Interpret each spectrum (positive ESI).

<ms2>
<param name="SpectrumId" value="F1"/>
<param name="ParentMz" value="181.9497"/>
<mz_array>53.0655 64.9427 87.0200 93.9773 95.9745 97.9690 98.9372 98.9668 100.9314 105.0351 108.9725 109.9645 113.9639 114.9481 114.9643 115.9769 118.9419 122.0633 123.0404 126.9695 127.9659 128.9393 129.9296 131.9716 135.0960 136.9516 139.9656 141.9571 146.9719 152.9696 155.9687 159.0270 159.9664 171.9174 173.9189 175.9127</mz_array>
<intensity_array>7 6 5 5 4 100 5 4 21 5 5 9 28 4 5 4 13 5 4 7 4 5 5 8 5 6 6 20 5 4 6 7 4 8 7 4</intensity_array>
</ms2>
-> Likely inorganic or metal-containing ion. RT = 992 s

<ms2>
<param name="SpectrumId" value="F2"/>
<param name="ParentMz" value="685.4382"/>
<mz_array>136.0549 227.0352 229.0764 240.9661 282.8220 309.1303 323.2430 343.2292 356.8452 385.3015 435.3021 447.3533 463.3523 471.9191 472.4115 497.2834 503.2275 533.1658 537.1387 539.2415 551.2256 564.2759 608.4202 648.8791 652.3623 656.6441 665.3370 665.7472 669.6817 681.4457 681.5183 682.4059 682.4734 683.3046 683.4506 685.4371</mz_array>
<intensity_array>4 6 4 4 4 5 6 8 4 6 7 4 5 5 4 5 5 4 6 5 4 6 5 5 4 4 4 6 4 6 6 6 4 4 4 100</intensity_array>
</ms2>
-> Best ion formula, uncertain: C42H63NaO4P+. Another ion of the same compound would help confirm this. RT = 934 s

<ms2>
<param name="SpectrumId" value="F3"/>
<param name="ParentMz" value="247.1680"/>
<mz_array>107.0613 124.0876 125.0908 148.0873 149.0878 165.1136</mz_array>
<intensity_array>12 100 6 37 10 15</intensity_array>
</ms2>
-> Best ion formula, uncertain: C12H19N6+. RT = 974 s.
Assigned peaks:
  165.1136 C8H13N4+ (C4H6N2 lost)
  148.0873 C8H10N3+ (C4H9N3 lost)
  124.0876 C6H10N3+ (C6H9N3 lost)
  107.0613 C6H7N2+ (C6H12N4 lost)

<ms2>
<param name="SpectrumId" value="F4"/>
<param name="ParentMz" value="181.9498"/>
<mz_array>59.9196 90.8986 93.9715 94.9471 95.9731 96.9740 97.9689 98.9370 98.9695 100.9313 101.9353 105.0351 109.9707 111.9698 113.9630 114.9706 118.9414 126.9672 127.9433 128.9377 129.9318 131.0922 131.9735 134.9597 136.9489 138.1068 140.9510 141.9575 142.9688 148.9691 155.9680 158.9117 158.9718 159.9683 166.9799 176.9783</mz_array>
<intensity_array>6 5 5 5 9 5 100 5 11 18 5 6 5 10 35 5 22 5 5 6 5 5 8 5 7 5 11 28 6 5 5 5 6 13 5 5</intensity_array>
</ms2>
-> Likely inorganic or metal-containing ion. RT = 1014 s

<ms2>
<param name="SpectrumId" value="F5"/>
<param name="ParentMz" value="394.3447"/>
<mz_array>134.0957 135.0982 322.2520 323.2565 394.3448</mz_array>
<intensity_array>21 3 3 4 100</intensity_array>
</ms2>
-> Tentatively DODPA, CC(C)(C)CC(C)(C)c1ccc(Nc2ccc(C(C)(C)CC(C)(C)C)cc2)cc1 (C28H43N, [M+H]+). A better scan would help confirm this. RT = 849 s.
Possible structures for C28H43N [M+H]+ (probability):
  DODPA, CC(C)(C)CC(C)(C)c1ccc(Nc2ccc(C(C)(C)CC(C)(C)C)cc2)cc1 (59%)
  CCC(C)CC(C)(C)c1ccc(Nc2ccc(C(C)(C)CC(C)(C)C)cc2)cc1 (4%)
  something else (37%)
Assigned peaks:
  394.3448 C28H44N+ (precursor)
  322.2520 C23H32N+ (C5H12 lost)
  134.0957 C9H12N+

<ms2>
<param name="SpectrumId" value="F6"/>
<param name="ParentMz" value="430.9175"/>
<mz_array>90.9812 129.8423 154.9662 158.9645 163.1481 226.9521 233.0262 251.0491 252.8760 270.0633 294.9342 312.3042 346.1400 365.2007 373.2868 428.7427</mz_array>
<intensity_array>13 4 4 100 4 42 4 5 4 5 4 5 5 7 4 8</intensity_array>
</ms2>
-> Likely inorganic or metal-containing ion. A better scan would help confirm this. RT = 971 s

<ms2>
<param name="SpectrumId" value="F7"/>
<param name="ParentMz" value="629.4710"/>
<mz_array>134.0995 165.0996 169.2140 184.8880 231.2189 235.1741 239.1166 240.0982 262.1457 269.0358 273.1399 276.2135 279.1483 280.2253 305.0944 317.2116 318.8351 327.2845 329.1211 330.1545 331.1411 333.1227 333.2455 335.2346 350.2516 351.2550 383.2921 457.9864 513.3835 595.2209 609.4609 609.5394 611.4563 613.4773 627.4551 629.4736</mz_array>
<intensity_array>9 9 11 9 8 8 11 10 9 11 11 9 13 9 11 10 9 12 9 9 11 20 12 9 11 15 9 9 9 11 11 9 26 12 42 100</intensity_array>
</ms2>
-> Neutral losses: H2O to 611.4563, HF to 609.4609. RT = 801 s

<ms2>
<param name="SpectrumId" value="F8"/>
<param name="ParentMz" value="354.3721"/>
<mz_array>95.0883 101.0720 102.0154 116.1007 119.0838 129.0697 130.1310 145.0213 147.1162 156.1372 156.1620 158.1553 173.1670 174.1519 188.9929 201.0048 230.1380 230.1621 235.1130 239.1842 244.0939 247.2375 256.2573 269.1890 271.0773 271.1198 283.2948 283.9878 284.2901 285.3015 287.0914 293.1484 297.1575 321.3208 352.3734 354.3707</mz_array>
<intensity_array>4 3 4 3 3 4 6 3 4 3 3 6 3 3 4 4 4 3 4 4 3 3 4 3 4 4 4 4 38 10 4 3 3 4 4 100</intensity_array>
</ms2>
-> Best ion formula, uncertain: C23H48NO+. RT = 832 s

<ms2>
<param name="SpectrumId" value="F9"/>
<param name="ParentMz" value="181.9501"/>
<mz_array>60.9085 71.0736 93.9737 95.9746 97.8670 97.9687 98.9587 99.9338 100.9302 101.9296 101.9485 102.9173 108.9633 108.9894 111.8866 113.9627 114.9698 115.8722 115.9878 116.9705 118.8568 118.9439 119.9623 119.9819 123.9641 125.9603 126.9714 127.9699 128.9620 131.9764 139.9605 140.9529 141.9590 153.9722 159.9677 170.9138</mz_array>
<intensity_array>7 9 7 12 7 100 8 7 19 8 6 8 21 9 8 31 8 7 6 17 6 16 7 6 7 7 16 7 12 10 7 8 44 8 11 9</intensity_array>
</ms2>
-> Likely inorganic or metal-containing ion. RT = 996 s

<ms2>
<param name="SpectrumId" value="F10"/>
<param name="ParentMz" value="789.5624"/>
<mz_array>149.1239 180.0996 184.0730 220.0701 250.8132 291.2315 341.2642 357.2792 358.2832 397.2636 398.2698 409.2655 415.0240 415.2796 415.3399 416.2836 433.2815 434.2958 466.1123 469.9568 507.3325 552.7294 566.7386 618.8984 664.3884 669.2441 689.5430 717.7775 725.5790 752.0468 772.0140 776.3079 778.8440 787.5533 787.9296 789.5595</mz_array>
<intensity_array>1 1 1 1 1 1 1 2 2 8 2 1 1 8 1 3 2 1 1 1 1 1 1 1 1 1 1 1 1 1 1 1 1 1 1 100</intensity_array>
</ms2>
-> Best ion formula, uncertain: C48H78NaO7+. Class: Steroids and steroid derivatives. A better scan would help confirm this. RT = 796 s.
Assigned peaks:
  789.5595 C48H78NaO7+ (precursor)
  341.2642 C18H38NaO4+

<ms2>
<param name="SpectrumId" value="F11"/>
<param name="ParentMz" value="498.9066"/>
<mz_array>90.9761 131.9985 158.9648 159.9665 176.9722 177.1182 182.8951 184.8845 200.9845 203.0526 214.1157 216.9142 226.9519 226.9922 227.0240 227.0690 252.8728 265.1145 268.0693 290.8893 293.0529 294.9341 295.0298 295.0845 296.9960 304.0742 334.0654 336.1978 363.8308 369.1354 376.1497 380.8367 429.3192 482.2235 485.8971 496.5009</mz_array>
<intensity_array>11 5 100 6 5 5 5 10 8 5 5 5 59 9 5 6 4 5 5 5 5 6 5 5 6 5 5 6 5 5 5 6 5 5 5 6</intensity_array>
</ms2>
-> Likely inorganic or metal-containing ion. A better scan would help confirm this. RT = 974 s

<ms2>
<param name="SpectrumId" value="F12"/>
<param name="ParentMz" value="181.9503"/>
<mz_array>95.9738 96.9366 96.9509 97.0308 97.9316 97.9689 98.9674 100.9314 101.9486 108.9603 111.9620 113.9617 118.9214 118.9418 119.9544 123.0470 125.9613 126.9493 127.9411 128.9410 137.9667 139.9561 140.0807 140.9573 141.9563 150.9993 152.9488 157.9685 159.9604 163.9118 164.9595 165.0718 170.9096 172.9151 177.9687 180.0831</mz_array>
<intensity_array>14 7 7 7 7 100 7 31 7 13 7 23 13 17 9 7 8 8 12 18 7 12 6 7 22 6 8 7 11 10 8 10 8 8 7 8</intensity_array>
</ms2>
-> Likely inorganic or metal-containing ion. A better scan would help confirm this. RT = 1000 s

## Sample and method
Species: Homo sapiens
Mass spectrometer: maXis
Study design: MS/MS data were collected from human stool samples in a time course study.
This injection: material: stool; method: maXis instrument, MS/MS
Study: Human Stool Study from Human Stool
Accession: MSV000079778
